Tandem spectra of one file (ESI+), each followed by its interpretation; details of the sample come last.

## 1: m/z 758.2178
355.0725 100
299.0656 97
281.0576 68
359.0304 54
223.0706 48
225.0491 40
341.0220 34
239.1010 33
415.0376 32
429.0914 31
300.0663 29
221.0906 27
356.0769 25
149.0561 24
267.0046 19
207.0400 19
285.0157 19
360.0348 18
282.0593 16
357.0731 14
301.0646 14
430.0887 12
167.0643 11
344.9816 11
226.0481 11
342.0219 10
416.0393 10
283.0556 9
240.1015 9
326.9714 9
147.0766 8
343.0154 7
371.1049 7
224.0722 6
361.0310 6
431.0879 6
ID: Reads as siloxane background ion. This scan alone may not settle the call. Eluted at 11.8 min.

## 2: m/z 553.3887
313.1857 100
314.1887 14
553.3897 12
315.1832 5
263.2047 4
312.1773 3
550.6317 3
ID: Likely formula C30H58O5S ([M+Na]+, ion C30H58NaO5S+). Eluted at 11.5 min.
Candidates for C30H58O5S [M+Na]+, with the chance of each: Didodecyl 3,3'-sulphinylbispropionate, CCCCCCCCCCCCOC(=O)CC[S+]([O-])CCC(=O)OCCCCCCCCCCCC, p=0.37; not listed, p=0.63

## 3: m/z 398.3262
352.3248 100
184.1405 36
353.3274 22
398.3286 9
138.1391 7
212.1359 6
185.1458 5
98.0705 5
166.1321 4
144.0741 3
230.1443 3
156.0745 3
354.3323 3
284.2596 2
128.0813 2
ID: Ion formula probably C23H44NO4+. Eluted at 7.2 min.
Fragment ions: 352.3248: C22H42NO2+ (CH2O2 lost); 398.3286: precursor

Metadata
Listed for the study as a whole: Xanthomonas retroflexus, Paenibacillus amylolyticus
Acquired on: microTOF LC
Sample metadata: medium: 50% tryptic soy agar; time: 48 h; extract: pooled methanol, butanol and ethyl acetate
Study: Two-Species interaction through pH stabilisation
Keywords: Metabolomics, Bacteria
